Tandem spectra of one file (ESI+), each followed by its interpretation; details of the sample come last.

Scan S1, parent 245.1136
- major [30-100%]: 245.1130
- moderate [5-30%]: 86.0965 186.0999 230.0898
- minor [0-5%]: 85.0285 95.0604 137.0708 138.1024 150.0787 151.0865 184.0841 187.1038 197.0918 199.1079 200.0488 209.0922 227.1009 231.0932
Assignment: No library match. No formula scored well. Small ions: 151.0865 C8H11N2O+, 138.1024 C7H12N3+, 137.0708 C7H9N2O+, 95.0604 C5H7N2+, 86.0965 C5H12N+, 85.0285 C4H5O2+. Possible markers: 86.0965 (leucine or isoleucine immonium). Retention 0.7 min.

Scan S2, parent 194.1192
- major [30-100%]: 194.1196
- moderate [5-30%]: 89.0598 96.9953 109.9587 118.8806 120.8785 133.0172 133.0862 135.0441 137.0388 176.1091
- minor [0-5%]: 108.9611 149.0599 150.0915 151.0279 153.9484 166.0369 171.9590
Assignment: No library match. No formula scored well. Small ions: 150.0915 C9H12NO+, 89.0598 C4H9O2+. Possible markers: 89.0598 (polyethylene glycol unit). Retention 0.7 min.

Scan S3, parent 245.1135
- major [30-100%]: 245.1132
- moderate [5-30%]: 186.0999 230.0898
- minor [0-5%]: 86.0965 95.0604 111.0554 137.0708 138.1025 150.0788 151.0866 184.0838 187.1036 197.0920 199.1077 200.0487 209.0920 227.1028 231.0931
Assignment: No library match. No formula scored well. Small ions: 151.0866 C8H11N2O+, 138.1025 C7H12N3+, 137.0708 C7H9N2O+, 111.0554 C5H7N2O+, 95.0604 C5H7N2+, 86.0965 C5H12N+. Possible markers: 86.0965 (leucine or isoleucine immonium). Retention 0.7 min.

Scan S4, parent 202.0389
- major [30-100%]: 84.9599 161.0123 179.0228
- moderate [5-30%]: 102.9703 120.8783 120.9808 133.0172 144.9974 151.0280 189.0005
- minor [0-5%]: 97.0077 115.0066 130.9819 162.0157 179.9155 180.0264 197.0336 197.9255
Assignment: Probably not a sample metabolite as such: calcium adduct ion, CaC6H12NO4+. Estimated probability 0.94. Retention 0.8 min.

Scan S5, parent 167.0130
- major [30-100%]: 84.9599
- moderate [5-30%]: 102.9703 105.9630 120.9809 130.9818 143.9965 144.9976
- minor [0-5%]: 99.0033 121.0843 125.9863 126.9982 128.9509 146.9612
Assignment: Reads as inorganic or metal-containing ion. Estimated probability 0.80. Retention 0.8 min.

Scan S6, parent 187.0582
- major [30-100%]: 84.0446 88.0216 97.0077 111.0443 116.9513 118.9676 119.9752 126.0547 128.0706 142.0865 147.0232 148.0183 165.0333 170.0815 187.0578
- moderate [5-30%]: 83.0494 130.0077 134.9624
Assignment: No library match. No formula scored well. Small ions: 84.0446 C4H6NO+. Possible markers: 84.0446 (glutamate or glutamine fragment). Retention 0.8 min.

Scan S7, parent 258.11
- major [30-100%]: 104.1070
- moderate [5-30%]: 86.0967 105.1102 125.0001 174.9730 244.1061 258.1104
- minor [0-5%]: 184.0734
Assignment: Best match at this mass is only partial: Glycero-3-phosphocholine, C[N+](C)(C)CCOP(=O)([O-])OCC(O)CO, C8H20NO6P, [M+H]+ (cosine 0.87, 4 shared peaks). No formula scored well. Small ions: 104.1070 C5H14NO+, 86.0967 C5H12N+. Possible markers: 104.1070 (choline). Retention 0.8 min.

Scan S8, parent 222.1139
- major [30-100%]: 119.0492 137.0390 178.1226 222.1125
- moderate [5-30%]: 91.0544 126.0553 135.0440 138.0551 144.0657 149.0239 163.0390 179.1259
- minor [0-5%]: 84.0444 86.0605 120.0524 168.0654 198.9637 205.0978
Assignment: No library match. No formula scored well. Small ions: 168.0654 C8H10NO3+, 144.0657 C6H10NO3+, 138.0551 C7H8NO2+, 126.0553 C6H8NO2+, 91.0544 C7H7+, 86.0605 C4H8NO+, 84.0444 C4H6NO+. Possible markers: 91.0544 (benzyl or tropylium). Retention 0.8 min.

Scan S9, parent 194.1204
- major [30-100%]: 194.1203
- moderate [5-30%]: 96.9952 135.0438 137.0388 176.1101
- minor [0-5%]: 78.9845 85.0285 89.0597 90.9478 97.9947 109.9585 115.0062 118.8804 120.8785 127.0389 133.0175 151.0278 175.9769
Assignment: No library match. No formula scored well. Small ions: 89.0597 C4H9O2+. Possible markers: 89.0597 (polyethylene glycol unit). Retention 0.8 min.

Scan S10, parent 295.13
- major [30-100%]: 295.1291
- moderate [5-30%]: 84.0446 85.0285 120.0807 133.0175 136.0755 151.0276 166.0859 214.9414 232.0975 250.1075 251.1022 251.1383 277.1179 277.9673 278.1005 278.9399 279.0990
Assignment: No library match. No formula scored well. Small ions: 136.0755 C8H10NO+, 120.0807 C8H10N+, 85.0285 C4H5O2+, 84.0446 C4H6NO+. Possible markers: 136.0755 (tyrosine immonium), 120.0807 (phenylalanine immonium), 84.0446 (glutamate or glutamine fragment). Retention 0.8 min.

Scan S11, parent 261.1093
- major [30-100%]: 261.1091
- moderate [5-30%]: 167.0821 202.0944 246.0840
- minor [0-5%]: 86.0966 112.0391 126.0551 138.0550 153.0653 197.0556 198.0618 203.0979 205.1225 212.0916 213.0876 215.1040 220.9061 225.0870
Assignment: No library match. No formula scored well. Small ions: 138.0550 C7H8NO2+, 126.0551 C6H8NO2+, 112.0391 C5H6NO2+, 86.0966 C5H12N+. Possible markers: 86.0966 (leucine or isoleucine immonium). Retention 0.8 min.

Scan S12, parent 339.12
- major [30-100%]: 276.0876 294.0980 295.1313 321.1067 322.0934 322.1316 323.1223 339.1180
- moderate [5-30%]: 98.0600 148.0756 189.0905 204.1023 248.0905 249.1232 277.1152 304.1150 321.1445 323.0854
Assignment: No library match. No formula scored well. Small ions: 98.0600 C5H8NO+. Retention 0.8 min.

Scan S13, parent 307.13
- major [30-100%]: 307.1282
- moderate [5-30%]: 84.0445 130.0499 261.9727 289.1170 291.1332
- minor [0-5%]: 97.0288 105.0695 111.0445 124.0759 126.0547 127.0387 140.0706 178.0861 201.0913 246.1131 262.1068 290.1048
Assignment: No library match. No formula scored well. Small ions: 140.0706 C7H10NO2+, 130.0499 C5H8NO3+, 127.0387 C6H7O3+, 124.0759 C7H10NO+, 111.0445 C6H7O2+, 105.0695 C8H9+, 97.0288 C5H5O2+, 84.0445 C4H6NO+. Possible markers: 84.0445 (glutamate or glutamine fragment). Retention 0.8 min.

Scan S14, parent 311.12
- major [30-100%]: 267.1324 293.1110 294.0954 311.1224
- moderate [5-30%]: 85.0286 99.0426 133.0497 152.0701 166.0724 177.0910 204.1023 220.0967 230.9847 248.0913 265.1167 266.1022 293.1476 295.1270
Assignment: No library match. No formula scored well. Small ions: 166.0724 C6H8N5O+, 133.0497 C5H9O4+, 85.0286 C4H5O2+. Retention 0.8 min.

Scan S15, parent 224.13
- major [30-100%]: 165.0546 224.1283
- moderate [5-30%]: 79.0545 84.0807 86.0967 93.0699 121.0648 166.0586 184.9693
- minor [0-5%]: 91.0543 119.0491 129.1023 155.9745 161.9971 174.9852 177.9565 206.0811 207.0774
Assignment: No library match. No formula scored well. Small ions: 121.0648 C8H9O+, 93.0699 C7H9+, 91.0543 C7H7+, 86.0967 C5H12N+, 84.0807 C5H10N+, 79.0545 C6H7+. Retention 0.9 min.

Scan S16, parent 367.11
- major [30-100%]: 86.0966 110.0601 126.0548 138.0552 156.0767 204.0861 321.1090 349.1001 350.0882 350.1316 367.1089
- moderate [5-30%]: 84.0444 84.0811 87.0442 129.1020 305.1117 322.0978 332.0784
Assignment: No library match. No formula scored well. Small ions: 156.0767 C6H10N3O2+, 138.0552 C7H8NO2+, 129.1020 C6H13N2O+, 126.0548 C6H8NO2+, 110.0601 C6H8NO+, 87.0442 C4H7O2+, 86.0966 C5H12N+, 84.0811 C5H10N+, 84.0444 C4H6NO+. Possible markers: 86.0966 (leucine or isoleucine immonium), 84.0811 (lysine or pipecolate immonium), 84.0444 (glutamate or glutamine fragment). Retention 0.9 min.

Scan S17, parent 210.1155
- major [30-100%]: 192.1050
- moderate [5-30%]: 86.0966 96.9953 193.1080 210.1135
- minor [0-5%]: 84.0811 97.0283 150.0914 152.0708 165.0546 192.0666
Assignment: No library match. No formula scored well. Small ions: 86.0966 C5H12N+. Possible markers: 86.0966 (leucine or isoleucine immonium). Retention 0.9 min.

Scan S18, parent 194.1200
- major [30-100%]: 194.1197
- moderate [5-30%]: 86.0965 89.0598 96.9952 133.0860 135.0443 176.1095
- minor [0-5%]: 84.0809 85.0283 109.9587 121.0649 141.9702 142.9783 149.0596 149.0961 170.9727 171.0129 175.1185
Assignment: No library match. No formula scored well. Small ions: 89.0598 C4H9O2+, 86.0965 C5H12N+. Possible markers: 89.0598 (polyethylene glycol unit), 86.0965 (leucine or isoleucine immonium). Retention 0.9 min.

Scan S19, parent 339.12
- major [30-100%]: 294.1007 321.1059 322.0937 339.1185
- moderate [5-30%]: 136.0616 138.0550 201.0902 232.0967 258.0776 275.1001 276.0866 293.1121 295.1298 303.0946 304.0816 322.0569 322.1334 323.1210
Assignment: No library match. No formula scored well. Small ions: 138.0550 C7H8NO2+, 136.0616 C5H6N5+. Possible markers: 136.0616 (protonated adenine). Retention 0.9 min.

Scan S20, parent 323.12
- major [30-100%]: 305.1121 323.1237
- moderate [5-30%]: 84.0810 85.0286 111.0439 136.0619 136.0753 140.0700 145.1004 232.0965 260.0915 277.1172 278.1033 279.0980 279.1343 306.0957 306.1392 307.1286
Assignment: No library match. No formula scored well. Small ions: 136.0619 C5H6N5+, 111.0439 C6H7O2+, 85.0286 C4H5O2+, 84.0810 C5H10N+. Possible markers: 136.0619 (protonated adenine), 84.0810 (lysine or pipecolate immonium). Retention 0.9 min.

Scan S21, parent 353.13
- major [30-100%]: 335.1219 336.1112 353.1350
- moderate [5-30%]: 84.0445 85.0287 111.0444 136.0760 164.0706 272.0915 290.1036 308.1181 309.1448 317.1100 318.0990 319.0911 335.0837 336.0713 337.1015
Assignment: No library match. No formula scored well. Small ions: 136.0760 C8H10NO+, 111.0444 C6H7O2+, 85.0287 C4H5O2+, 84.0445 C4H6NO+. Possible markers: 136.0760 (tyrosine immonium), 84.0445 (glutamate or glutamine fragment). Retention 0.9 min.

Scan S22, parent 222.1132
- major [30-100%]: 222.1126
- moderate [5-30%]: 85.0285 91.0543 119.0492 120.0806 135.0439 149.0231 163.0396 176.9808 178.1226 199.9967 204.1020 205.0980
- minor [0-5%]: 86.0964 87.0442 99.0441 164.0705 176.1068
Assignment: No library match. No formula scored well. Small ions: 120.0806 C8H10N+, 99.0441 C5H7O2+, 91.0543 C7H7+, 87.0442 C4H7O2+, 86.0964 C5H12N+, 85.0285 C4H5O2+. Possible markers: 120.0806 (phenylalanine immonium), 91.0543 (benzyl or tropylium), 86.0964 (leucine or isoleucine immonium). Retention 1.0 min.

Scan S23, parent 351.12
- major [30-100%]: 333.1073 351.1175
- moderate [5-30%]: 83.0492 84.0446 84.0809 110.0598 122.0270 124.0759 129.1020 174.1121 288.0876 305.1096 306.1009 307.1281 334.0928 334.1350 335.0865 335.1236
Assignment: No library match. No formula scored well. Small ions: 129.1020 C6H13N2O+, 124.0759 C7H10NO+, 110.0598 C6H8NO+, 84.0809 C5H10N+, 84.0446 C4H6NO+, 83.0492 C5H7O+. Possible markers: 84.0809 (lysine or pipecolate immonium), 84.0446 (glutamate or glutamine fragment). Retention 1.0 min.

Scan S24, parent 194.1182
- major [30-100%]: 135.0440 194.1179
- moderate [5-30%]: 89.0597 136.0475
- minor [0-5%]: 84.0808 86.0966 96.9952 107.0491 109.9587 133.0859 149.0597 170.9736 171.0264 175.1185 176.0703 176.1086
Assignment: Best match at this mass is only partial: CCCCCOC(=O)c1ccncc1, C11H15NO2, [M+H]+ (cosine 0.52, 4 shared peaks). No formula scored well. Small ions: 107.0491 C7H7O+, 89.0597 C4H9O2+, 86.0966 C5H12N+. Possible markers: 89.0597 (polyethylene glycol unit). Retention 1.0 min.

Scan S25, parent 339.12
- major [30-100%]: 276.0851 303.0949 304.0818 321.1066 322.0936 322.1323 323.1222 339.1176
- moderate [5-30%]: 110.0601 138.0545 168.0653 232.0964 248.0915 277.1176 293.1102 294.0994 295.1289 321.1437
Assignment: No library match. No formula scored well. Small ions: 110.0601 C6H8NO+. Retention 1.0 min.

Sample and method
Source given for the study: environmental samples
Acquired on: Q Exactive
Preparation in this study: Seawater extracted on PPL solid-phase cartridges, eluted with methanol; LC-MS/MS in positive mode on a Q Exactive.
Sample metadata: method: positive mode; extract: PPL solid-phase extraction; material: seawater dissolved organic matter
Study: Marine DOM Hawaii K-Bay Survey
Accession: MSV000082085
